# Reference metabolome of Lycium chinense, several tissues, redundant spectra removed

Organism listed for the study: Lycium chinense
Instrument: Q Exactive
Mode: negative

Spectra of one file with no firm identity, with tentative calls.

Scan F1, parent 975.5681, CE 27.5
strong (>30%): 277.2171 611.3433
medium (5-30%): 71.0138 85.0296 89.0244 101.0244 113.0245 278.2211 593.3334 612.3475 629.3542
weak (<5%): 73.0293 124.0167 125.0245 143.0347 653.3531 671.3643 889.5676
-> Low-mass fragments fit 113.0245 C5H5O3-, 101.0244 C4H5O3-, 89.0244 C3H5O3-, 85.0296 C4H5O2-, 71.0138 C3H3O2-. No formula scored well. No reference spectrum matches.

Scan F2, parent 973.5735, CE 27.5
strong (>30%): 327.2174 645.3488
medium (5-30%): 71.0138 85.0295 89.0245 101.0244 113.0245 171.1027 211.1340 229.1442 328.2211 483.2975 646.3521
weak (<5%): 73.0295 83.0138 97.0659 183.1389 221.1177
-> Low-mass fragments fit 113.0245 C5H5O3-, 101.0244 C4H5O3-, 89.0245 C3H5O3-, 85.0295 C4H5O2-, 71.0138 C3H3O2-. No formula scored well. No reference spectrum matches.

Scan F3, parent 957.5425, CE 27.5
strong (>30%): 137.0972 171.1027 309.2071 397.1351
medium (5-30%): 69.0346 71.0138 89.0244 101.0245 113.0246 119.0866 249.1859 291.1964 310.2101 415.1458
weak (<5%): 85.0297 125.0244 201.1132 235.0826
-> Peaks explained: 397.1351 C15H25O12-, 309.2071 C18H29O4-, 171.1027 C9H15O3-. Ion formula probably C49H81O18-. Estimated probability 0.63.

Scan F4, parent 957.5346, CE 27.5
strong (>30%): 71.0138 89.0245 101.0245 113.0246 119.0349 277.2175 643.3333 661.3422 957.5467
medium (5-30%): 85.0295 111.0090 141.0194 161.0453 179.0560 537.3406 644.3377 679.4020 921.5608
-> Neutral losses: HCl to 921.5608. Low-mass fragments fit 113.0246 C5H5O3-, 111.0090 C5H3O3-, 101.0245 C4H5O3-, 89.0245 C3H5O3-, 85.0295 C4H5O2-, 71.0138 C3H3O2-. Possible markers: 113.0246 (hexuronic acid or hexose fragment), 89.0245 (lactate). No formula scored well. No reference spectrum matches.

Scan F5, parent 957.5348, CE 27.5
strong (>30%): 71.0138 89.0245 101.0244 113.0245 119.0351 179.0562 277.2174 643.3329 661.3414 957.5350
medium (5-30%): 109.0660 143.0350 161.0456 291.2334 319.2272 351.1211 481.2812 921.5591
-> Neutral losses: HCl to 921.5591. Low-mass fragments fit 113.0245 C5H5O3-, 109.0660 C7H9O-, 101.0244 C4H5O3-, 89.0245 C3H5O3-, 71.0138 C3H3O2-. Possible markers: 113.0245 (hexuronic acid or hexose fragment), 89.0245 (lactate). No formula scored well. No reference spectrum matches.

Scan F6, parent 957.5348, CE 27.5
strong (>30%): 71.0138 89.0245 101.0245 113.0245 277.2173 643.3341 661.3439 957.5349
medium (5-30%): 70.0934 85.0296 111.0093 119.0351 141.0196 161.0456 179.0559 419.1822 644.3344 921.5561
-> Low-mass fragments fit 141.0196 C6H5O4-, 113.0245 C5H5O3-, 111.0093 C5H3O3-, 101.0245 C4H5O3-, 89.0245 C3H5O3-, 85.0296 C4H5O2-, 71.0138 C3H3O2-. Possible markers: 113.0245 (hexuronic acid or hexose fragment), 89.0245 (lactate). No formula scored well. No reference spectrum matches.

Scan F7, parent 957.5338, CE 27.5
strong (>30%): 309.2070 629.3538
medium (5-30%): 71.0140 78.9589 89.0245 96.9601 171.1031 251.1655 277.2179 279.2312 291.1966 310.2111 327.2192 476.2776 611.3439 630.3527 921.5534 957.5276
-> Low-mass fragments fit 171.1031 C9H15O3-, 89.0245 C3H5O3-, 71.0140 C3H3O2-. No formula scored well. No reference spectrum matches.

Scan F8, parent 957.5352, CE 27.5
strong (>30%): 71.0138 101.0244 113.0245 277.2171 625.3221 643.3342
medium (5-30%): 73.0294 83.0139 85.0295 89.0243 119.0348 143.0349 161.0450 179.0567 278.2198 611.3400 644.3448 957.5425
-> Low-mass fragments fit 113.0245 C5H5O3-, 101.0244 C4H5O3-, 89.0243 C3H5O3-, 85.0295 C4H5O2-, 83.0139 C4H3O2-, 73.0294 C3H5O2-, 71.0138 C3H3O2-. Possible markers: 113.0245 (hexuronic acid or hexose fragment), 89.0243 (lactate). No formula scored well. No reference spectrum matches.

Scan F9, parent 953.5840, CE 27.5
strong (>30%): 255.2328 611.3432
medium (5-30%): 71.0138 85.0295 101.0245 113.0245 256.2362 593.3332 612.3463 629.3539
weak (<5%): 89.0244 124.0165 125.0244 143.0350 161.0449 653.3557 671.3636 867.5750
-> Fragment formulas: 593.3332 C32H49O10-, 255.2328 C16H31O2-, 113.0245 C5H5O3-, 101.0245 C4H5O3-, 85.0295 C4H5O2-, 71.0138 C3H3O2-. Ion formula probably C51H85O16-. Estimated probability 0.58.

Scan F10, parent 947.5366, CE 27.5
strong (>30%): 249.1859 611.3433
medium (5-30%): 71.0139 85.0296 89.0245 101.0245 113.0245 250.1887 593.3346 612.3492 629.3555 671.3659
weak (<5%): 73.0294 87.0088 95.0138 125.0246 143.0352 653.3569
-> Low-mass fragments fit 113.0245 C5H5O3-, 101.0245 C4H5O3-, 89.0245 C3H5O3-, 85.0296 C4H5O2-, 71.0139 C3H3O2-. No formula scored well. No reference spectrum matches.

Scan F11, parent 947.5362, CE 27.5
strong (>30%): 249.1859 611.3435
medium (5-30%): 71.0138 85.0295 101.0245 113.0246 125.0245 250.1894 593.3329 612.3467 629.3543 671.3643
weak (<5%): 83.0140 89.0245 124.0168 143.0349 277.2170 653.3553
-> Low-mass fragments fit 125.0245 C6H5O3-, 113.0246 C5H5O3-, 101.0245 C4H5O3-, 85.0295 C4H5O2-, 71.0138 C3H3O2-. No formula scored well. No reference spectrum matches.

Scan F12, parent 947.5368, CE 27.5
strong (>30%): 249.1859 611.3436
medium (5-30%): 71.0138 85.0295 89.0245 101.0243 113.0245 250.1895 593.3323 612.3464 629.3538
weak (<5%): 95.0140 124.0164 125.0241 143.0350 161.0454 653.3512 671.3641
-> Low-mass fragments fit 113.0245 C5H5O3-, 101.0243 C4H5O3-, 89.0245 C3H5O3-, 85.0295 C4H5O2-, 71.0138 C3H3O2-. No formula scored well. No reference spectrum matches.

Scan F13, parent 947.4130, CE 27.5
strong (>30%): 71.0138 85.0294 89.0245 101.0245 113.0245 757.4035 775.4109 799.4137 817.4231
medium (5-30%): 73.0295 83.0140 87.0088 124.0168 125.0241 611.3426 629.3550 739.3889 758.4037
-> Ion formula probably C44H67O22-. Estimated probability 0.90.

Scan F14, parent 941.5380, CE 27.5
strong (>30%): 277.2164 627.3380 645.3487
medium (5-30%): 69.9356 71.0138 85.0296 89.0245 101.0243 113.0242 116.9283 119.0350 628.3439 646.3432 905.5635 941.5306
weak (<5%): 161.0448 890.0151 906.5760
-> Neutral losses: HCl to 905.5635. Low-mass fragments fit 113.0242 C5H5O3-, 101.0243 C4H5O3-, 89.0245 C3H5O3-, 85.0296 C4H5O2-, 71.0138 C3H3O2-. No formula scored well. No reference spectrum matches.

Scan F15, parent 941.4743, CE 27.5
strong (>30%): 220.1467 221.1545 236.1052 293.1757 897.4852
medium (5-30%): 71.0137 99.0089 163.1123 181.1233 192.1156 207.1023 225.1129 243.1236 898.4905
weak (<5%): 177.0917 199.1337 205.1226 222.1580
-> Neutral losses: CO2 to 897.4852. Fragment formulas: 293.1757 C17H25O4-, 221.1545 C14H21O2-. Ion formula probably C47H73O19-. Estimated probability 0.80.

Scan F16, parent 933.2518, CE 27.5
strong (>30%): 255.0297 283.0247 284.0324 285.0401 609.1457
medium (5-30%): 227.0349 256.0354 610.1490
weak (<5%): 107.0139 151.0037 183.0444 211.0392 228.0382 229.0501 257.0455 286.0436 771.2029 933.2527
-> Neutral losses: C12H20O10 to 609.1457. Composition C39H49O26-; not identified further.

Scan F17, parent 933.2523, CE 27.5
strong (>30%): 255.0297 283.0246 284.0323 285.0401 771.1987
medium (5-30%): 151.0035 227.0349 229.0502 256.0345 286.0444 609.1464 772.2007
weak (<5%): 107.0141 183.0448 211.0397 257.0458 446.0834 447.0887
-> Tentatively O=c1c(OC2OC(CO)C(O)C(O)C2OC2OC(CO)C(O)C(O)C2O)c(-c2ccc(O)cc2)oc2cc(OC3OC(CO)C(O)C(O)C3OC3OC(CO)C(O)C(O)C3O)cc(O)c12 or a related isomer (C39H50O26, [M-H]-).

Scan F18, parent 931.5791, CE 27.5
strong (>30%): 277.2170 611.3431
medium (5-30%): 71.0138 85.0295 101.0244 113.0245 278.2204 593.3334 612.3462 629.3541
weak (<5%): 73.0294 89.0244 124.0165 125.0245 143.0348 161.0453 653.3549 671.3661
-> Low-mass fragments fit 113.0245 C5H5O3-, 101.0244 C4H5O3-, 85.0295 C4H5O2-, 71.0138 C3H3O2-. No formula scored well. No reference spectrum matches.

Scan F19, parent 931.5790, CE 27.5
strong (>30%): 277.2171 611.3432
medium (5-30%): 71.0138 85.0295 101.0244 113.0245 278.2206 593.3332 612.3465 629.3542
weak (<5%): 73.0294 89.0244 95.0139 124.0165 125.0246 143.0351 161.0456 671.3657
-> Low-mass fragments fit 113.0245 C5H5O3-, 101.0244 C4H5O3-, 85.0295 C4H5O2-, 71.0138 C3H3O2-. No formula scored well. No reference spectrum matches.

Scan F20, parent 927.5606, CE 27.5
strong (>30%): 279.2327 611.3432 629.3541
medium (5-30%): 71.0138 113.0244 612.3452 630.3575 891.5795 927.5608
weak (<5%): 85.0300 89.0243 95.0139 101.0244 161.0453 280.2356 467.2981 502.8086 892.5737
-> Low-mass fragments fit 113.0244 C5H5O3-, 71.0138 C3H3O2-. No formula scored well. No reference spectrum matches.

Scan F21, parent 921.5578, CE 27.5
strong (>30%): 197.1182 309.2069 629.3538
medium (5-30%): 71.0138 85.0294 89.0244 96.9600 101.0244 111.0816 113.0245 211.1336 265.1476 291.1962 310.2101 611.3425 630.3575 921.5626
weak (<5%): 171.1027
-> Low-mass fragments fit 113.0245 C5H5O3-, 111.0816 C7H11O-, 101.0244 C4H5O3-, 89.0244 C3H5O3-, 85.0294 C4H5O2-, 71.0138 C3H3O2-. No formula scored well. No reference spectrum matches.

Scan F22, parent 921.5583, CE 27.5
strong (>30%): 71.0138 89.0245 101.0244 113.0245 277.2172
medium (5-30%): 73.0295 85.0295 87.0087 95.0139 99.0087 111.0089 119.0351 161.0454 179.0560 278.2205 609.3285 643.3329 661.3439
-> Low-mass fragments fit 113.0245 C5H5O3-, 111.0089 C5H3O3-, 101.0244 C4H5O3-, 95.0139 C5H3O2-, 89.0245 C3H5O3-, 85.0295 C4H5O2-, 73.0295 C3H5O2-, 71.0138 C3H3O2-. Possible markers: 113.0245 (hexuronic acid or hexose fragment), 89.0245 (lactate). No formula scored well. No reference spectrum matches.

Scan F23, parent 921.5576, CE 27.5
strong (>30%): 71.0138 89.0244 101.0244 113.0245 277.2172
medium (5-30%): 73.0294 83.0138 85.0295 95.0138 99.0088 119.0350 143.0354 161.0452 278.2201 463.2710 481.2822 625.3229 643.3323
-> Low-mass fragments fit 143.0354 C6H7O4-, 113.0245 C5H5O3-, 101.0244 C4H5O3-, 95.0138 C5H3O2-, 89.0244 C3H5O3-, 85.0295 C4H5O2-, 73.0294 C3H5O2-, 71.0138 C3H3O2-. Possible markers: 113.0245 (hexuronic acid or hexose fragment), 89.0244 (lactate). No formula scored well. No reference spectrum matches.

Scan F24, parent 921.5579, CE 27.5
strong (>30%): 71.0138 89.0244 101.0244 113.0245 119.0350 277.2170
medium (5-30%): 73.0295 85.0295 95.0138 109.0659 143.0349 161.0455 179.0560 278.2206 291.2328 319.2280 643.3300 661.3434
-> Low-mass fragments fit 113.0245 C5H5O3-, 109.0659 C7H9O-, 101.0244 C4H5O3-, 95.0138 C5H3O2-, 89.0244 C3H5O3-, 85.0295 C4H5O2-, 73.0295 C3H5O2-, 71.0138 C3H3O2-. Possible markers: 113.0245 (hexuronic acid or hexose fragment), 89.0244 (lactate). No formula scored well. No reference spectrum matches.

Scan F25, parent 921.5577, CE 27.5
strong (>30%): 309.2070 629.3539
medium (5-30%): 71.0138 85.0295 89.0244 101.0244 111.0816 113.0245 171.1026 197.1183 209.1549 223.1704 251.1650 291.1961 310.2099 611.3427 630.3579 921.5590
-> Low-mass fragments fit 113.0245 C5H5O3-, 111.0816 C7H11O-, 101.0244 C4H5O3-, 89.0244 C3H5O3-, 85.0295 C4H5O2-, 71.0138 C3H3O2-. No formula scored well. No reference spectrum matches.
